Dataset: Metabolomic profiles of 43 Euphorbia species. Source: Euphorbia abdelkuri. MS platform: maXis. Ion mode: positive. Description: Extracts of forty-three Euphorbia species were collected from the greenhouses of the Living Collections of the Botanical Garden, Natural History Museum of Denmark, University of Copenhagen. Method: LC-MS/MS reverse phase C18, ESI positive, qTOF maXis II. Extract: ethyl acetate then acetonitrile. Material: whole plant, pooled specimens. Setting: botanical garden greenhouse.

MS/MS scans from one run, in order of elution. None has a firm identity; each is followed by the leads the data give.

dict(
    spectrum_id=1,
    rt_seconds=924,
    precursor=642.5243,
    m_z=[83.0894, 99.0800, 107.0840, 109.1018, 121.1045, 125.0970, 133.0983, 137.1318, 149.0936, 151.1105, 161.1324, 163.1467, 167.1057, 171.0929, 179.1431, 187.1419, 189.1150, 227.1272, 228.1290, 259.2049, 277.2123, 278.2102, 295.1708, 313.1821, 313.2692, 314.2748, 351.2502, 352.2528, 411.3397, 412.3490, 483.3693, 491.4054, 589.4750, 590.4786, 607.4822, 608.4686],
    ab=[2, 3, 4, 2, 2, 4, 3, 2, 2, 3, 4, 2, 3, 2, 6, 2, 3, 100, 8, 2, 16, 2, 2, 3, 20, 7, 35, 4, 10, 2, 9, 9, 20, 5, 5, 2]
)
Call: Best ion formula, uncertain: C35H73NNaO7+. (p = 0.54).
Annotated peaks: m/z 351.2502 C21H35O4+; m/z 227.1272 C12H19O4+

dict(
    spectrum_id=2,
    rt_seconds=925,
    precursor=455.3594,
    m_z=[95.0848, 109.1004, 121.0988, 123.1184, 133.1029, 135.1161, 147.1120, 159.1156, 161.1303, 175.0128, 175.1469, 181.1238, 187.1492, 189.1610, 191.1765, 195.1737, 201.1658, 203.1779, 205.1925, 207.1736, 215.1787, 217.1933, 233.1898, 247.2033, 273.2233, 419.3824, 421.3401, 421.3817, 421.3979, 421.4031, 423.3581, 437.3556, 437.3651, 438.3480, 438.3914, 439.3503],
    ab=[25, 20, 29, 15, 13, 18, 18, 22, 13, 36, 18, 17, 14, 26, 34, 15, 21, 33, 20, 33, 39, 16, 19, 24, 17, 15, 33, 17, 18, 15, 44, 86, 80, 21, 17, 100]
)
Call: Mass differences fit HCl to 419.3824. Small ions: 159.1156 C12H15+, 147.1120 C6H15N2O2+, 135.1161 C10H15+, 109.1004 C8H13+, 95.0848 C7H11+.

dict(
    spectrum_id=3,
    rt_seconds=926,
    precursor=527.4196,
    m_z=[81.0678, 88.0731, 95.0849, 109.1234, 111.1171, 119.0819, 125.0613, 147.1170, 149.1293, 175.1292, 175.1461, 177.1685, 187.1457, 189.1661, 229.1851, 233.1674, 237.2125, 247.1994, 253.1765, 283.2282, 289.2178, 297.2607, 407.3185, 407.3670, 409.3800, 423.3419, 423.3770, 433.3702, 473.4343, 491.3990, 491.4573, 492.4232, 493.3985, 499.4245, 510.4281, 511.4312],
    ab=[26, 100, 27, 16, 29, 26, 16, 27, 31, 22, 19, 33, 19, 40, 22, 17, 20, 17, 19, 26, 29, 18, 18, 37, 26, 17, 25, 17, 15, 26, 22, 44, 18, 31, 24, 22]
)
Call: Mass differences fit CO to 499.4245, 2 H2O to 491.3990. Small ions: 95.0849 C7H11+.

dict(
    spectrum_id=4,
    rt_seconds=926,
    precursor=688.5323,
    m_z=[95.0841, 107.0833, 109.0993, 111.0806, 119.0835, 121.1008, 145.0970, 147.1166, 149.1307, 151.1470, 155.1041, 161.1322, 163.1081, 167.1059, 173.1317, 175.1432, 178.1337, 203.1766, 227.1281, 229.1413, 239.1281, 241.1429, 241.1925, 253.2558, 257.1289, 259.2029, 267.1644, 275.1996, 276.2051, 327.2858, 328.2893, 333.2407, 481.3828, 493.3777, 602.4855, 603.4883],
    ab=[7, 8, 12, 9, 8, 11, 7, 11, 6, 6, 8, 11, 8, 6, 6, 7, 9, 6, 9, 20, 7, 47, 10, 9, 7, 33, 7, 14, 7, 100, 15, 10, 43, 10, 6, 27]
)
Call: Small ions: 173.1317 C13H17+, 167.1059 C10H15O2+, 151.1470 C11H19+, 147.1166 C11H15+.

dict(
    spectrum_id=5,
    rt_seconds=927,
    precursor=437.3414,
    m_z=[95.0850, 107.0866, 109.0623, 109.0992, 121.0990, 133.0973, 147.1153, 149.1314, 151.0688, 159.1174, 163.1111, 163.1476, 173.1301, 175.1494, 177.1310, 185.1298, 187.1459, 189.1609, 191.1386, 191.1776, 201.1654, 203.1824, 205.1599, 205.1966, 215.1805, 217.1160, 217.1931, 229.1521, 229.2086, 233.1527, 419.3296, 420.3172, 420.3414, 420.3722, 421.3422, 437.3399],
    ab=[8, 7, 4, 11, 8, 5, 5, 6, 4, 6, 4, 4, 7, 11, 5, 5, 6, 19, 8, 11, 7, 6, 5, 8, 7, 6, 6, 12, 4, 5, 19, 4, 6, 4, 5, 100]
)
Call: Best ion formula, uncertain: C30H45O2+. May be an in-source fragment.

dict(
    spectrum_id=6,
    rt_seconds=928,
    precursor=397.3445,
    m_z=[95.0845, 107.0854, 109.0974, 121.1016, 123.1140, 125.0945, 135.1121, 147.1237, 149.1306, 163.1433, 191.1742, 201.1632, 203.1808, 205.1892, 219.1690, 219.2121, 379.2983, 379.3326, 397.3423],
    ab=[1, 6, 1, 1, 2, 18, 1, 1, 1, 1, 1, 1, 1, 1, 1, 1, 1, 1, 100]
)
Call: Likely formula C28H44O ([M+H]+, ion C28H45O+). (p = 0.76).
Structure candidates for C28H44O [M+H]+, most likely first: Vitamin D2, C=C1CCC(O)CC1=CC=C1CCCC2(C)C1CCC2C(C)C=CC(C)C(C)C, p=30%; CC1(C)CCC2CCC34C(=CCC5C6(C)CCC(O)C(C)(C)C6CC3C54C)C2C1, p=5%; C=C1C=C2C3CC(O)CCC3(C)CCC2C2(C)CCC3C(C)(C)CCCC3(C)C12, p=3%; something else, p=62%
Annotated peaks: m/z 397.3423 C28H45O+ precursor; m/z 379.3326 C28H43+; m/z 125.0945 C8H13O+; m/z 107.0854 C8H11+; m/z 95.0845 C7H11+

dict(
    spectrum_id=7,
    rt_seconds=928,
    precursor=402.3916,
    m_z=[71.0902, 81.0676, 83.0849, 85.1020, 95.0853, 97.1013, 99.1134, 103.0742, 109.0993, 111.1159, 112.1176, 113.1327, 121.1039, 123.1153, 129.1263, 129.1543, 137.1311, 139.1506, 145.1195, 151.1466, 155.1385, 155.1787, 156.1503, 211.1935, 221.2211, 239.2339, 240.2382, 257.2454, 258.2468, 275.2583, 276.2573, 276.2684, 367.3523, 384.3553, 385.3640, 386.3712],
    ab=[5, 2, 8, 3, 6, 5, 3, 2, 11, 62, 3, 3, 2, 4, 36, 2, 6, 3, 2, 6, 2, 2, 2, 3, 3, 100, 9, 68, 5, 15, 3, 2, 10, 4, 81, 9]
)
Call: Best ion formula, uncertain: C24H52NO3+. (p = 0.79).
Annotated peaks: m/z 385.3640 C24H49O3+; m/z 257.2454 C16H33O2+; m/z 151.1466 C11H19+; m/z 137.1311 C10H17+; m/z 129.1263 C8H17O+; m/z 123.1153 C9H15+; m/z 111.1159 C8H15+; m/z 97.1013 C7H13+; m/z 95.0853 C7H11+; m/z 83.0849 C6H11+

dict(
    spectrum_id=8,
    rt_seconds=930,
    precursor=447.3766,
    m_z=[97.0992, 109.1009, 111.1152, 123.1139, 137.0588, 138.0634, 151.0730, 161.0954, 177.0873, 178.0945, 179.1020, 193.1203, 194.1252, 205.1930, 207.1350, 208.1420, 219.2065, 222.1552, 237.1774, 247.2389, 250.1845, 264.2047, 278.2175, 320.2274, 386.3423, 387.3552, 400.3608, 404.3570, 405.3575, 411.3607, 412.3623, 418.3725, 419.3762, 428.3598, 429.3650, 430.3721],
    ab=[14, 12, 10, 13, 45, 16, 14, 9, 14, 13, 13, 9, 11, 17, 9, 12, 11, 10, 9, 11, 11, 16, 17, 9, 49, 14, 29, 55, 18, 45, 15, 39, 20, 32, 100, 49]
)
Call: Mass differences fit H2O to 429.3650, C2H4O2 to 387.3552. Small ions: 109.1009 C8H13+. Tentative formulas, best first: C24H51N2O5+, score 0.32.

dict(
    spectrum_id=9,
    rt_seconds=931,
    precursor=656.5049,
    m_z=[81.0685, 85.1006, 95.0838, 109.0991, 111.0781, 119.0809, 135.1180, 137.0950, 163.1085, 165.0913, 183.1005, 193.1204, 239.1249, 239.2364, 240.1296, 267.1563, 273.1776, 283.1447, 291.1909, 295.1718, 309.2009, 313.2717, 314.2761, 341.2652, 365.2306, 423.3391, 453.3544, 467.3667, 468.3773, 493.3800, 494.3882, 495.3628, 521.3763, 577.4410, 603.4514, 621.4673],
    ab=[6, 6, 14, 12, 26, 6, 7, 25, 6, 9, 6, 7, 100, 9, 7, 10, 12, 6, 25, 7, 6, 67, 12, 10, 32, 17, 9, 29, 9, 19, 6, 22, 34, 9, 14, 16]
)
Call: Mass differences fit H2O + NH3 to 621.4673. Small ions: 119.0809 C4H11N2O2+, 85.1006 C6H13+.

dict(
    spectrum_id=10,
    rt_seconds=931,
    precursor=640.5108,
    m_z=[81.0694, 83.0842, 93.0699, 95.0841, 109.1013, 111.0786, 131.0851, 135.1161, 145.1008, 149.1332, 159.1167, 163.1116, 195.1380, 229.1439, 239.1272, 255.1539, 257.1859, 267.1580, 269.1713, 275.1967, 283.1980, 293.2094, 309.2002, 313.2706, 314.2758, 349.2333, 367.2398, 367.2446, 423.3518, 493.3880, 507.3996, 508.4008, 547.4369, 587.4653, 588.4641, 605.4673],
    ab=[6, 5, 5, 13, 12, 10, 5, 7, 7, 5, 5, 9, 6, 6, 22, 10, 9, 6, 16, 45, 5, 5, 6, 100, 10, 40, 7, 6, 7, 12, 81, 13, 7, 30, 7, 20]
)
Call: Best ion formula, uncertain: C37H70NO7+.
Annotated peaks: m/z 587.4653 C37H63O5+; m/z 507.3996 C31H55O5+; m/z 367.2446 C21H35O5+; m/z 349.2333 C21H33O4+; m/z 313.2706 C19H37O3+; m/z 293.2094 C18H29O3+; m/z 267.1580 C15H23O4+; m/z 239.1272 C13H19O4+; m/z 163.1116 C11H15O+; m/z 159.1167 C12H15+; m/z 145.1008 C11H13+; m/z 135.1161 C10H15+; m/z 131.0851 C10H11+; m/z 109.1013 C8H13+; m/z 95.0841 C7H11+; m/z 93.0699 C7H9+; m/z 83.0842 C6H11+; m/z 81.0694 C6H9+

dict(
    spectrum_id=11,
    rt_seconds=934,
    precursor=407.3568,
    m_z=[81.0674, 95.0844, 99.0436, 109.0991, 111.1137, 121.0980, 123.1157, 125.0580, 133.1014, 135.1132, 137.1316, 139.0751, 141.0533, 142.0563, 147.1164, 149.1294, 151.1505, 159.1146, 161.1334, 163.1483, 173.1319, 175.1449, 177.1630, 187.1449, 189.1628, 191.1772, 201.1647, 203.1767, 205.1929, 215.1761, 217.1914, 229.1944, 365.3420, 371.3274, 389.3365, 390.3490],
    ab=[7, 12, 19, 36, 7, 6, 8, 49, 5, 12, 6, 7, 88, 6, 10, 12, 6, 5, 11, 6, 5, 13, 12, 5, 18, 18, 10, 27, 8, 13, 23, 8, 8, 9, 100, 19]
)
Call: Small ions: 173.1319 C13H17+, 147.1164 C11H15+, 139.0751 C8H11O2+, 137.1316 C10H17+, 123.1157 C9H15+, 99.0436 C5H7O2+, 95.0844 C7H11+.

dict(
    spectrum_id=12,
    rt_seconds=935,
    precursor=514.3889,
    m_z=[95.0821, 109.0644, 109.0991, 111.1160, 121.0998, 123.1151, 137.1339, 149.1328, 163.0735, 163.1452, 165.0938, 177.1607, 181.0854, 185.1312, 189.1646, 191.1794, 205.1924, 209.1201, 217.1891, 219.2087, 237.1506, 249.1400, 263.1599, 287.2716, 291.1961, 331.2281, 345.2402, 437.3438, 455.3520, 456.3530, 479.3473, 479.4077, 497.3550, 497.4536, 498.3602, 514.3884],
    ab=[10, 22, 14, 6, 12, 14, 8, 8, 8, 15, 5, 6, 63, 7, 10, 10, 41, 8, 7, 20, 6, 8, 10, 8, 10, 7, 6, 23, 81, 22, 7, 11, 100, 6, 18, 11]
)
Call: Small ions: 111.1160 C8H15+, 109.0644 C7H9O+.

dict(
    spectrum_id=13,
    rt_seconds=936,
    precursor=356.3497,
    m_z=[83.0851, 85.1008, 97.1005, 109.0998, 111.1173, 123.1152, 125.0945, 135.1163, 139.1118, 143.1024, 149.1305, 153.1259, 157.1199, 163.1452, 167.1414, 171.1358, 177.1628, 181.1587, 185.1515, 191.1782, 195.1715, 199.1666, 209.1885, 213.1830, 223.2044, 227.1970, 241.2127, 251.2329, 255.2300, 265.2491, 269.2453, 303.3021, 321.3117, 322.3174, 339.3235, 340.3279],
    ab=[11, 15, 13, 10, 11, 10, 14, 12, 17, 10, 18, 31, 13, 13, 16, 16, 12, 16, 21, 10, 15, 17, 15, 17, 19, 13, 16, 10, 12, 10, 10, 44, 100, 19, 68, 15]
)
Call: Best ion formula, uncertain: C22H46NO2+. (p = 0.88).
Annotated peaks: m/z 339.3235 C22H43O2+; m/z 321.3117 C22H41O+; m/z 303.3021 C22H39+; m/z 269.2453 C17H33O2+; m/z 255.2300 C16H31O2+; m/z 213.1830 C13H25O2+; m/z 185.1515 C11H21O2+; m/z 177.1628 C13H21+; m/z 171.1358 C10H19O2+; m/z 167.1414 C11H19O+; m/z 153.1259 C10H17O+; m/z 135.1163 C10H15+; m/z 125.0945 C8H13O+; m/z 123.1152 C9H15+; m/z 109.0998 C8H13+; m/z 97.1005 C7H13+; m/z 85.1008 C6H13+; m/z 83.0851 C6H11+

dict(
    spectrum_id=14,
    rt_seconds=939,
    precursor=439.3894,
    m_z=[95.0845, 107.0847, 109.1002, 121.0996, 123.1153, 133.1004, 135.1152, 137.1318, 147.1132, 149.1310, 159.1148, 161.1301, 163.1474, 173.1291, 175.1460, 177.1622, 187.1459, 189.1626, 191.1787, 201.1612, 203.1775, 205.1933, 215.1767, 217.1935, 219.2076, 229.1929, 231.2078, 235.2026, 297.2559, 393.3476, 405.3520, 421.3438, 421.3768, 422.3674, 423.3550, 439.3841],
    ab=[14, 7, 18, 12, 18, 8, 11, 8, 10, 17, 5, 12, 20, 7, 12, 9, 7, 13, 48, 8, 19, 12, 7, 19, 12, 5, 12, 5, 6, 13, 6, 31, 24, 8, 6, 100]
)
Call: Mass differences fit H2O to 421.3768, C2H6O to 393.3476. Small ions: 163.1474 C12H19+, 137.1318 C10H17+, 135.1152 C10H15+, 133.1004 C10H13+, 123.1153 C9H15+, 109.1002 C8H13+, 107.0847 C8H11+, 95.0845 C7H11+.

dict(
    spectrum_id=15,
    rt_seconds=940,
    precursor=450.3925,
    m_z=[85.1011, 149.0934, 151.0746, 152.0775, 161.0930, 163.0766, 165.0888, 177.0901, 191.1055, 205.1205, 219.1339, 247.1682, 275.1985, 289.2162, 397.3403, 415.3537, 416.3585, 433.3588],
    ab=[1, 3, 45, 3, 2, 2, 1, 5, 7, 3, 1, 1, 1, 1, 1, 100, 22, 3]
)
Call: Likely formula C28H48O3 ([M+NH4]+, ion C28H52NO3+). Class: Prenol lipids. (p = 0.88).
Annotated peaks: m/z 415.3537 C28H47O2+; m/z 191.1055 C12H15O2+; m/z 177.0901 C11H13O2+; m/z 151.0746 C9H11O2+

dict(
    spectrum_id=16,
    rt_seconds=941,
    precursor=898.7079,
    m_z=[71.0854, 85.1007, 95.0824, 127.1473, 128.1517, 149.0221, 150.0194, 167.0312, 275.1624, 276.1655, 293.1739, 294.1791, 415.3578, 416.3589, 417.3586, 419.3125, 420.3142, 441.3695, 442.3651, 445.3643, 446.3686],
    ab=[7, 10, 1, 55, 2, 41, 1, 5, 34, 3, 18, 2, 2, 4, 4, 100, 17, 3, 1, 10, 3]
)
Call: Small ions: 127.1473 C9H19+, 85.1007 C6H13+, 71.0854 C5H11+.
